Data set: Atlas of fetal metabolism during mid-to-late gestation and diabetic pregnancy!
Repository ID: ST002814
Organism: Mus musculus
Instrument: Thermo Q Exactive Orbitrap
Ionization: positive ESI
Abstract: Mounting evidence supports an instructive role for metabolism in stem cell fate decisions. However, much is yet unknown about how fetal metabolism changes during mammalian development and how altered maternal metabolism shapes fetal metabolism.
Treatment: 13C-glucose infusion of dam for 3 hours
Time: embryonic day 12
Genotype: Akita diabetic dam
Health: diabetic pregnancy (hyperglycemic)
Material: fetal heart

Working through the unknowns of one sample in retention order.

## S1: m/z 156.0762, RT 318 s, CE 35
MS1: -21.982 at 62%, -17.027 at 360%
156.077[0.17] = C6H10N3O2+ (precursor)|138.055[0.11]|110.071[1.00] = C5H8N3+ (loss of CH2O2)|95.061[0.08] = C5H7N2+ (loss of CH3NO2)|56.975[0.06]
-> C6H10N3O2+; most likely C6H9N3O2 as [M+H]+. No structure assigned. Confidence 0.77.
Ranked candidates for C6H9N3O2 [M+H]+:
histidine, NC(Cc1c[nH]cn1)C(=O)O: 38%
Cc1ncc(N)n1CC(=O)O (in silico): 5%
3-(1-Pyrazolyl)-alanine, NC(Cn1cccn1)C(=O)O: 4%
something else: 53%

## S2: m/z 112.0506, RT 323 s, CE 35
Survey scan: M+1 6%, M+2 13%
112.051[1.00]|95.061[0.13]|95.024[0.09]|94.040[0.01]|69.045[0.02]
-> Composition C4H6N3O+; not identified further.

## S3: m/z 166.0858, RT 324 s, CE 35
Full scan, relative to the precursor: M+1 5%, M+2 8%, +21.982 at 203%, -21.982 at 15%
166.086[1.00] = C9H12NO2+ (precursor)|149.023[0.02]|139.884[0.01]|124.087[0.06]|121.089[0.04] = C8H11N+•|120.081[0.12] = C8H10N+ (loss of CH2O2)|118.086[0.03]|102.022[0.01]|79.896[0.01]|74.060[0.03] = C3H8NO+ (loss of C6H4O)
-> Best ion formula, uncertain: C9H12NO2+. Confidence 0.88.
Ranked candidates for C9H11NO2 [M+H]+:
4,5,6,7-tetrahydro-3H-indole-5-carboxylic acid, O=C(O)C1CCC2=C(CC=N2)C1: 16%
4,7-dimethylazepine-4-carboxylic acid, CC1=NC=CC(C)(C(=O)O)C=C1: 6%
Phenylalanine, NC(Cc1ccccc1)C(=O)O: 5%
something else: 73%

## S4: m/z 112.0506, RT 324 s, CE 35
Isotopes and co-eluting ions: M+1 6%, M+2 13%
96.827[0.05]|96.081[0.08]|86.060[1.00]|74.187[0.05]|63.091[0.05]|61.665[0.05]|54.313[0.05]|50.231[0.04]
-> Composition C4H6N3O+; not identified further. A better scan would help confirm this. Much of the strong signal is not assigned to this ion.

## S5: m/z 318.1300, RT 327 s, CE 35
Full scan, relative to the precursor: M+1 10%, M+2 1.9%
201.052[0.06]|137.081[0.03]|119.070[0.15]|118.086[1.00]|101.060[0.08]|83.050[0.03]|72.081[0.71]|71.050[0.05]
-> Formula candidates: C10H25NO8P+ (score 0.76, explains 93%); C15H21NNaO5+ (score 0.11, explains 93%). The first would be C10H24NO8P as [M+H]+. If C10H25NO8P+: main product ions: 201.052 C5H14O6P+, 119.070 C5H11O3+, 118.086 C5H12NO2+, 101.060 C5H9O2+, 72.081 C4H10N+, 71.050 C4H7O+.

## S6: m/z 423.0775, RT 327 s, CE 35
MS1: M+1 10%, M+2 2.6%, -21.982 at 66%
223.034[1.00] = C5H13NaO6P+|212.095[0.06]|159.062[0.21] = C5H12NaO4+
-> Tentatively OCC(CO)(CO)COP(O)O (C5H13O6P, [2M+Na]+). This ion alone may not settle the call. Confidence 0.67.

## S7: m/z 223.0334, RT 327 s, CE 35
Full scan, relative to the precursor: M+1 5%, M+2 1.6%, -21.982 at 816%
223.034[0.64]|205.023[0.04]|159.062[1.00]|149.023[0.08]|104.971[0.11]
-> Best ion formula, uncertain: C5H13NaO6P+.

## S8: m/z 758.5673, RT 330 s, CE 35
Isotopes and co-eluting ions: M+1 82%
267.207[0.16]|184.073[1.00] = C5H15NO4P+|91.288[0.17]|62.717[0.10]|56.732[0.12]
-> C42H81NO8P+; most likely C42H80NO8P as [M+H]+. No structure assigned. A better scan would help confirm this. Confidence 0.93.
